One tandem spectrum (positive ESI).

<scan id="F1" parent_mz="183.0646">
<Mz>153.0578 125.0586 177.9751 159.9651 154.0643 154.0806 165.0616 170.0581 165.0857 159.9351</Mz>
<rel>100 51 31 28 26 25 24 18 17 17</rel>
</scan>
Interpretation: Tentative composition C9H11O4+. tR 131 s.

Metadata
Source given for the study: environmental samples
Acquired on: maXis
Setting: semi-arid steppe facility
Method: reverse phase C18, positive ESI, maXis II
Treatment: cadaver decomposition
Material: soil swab near human cadaver
Data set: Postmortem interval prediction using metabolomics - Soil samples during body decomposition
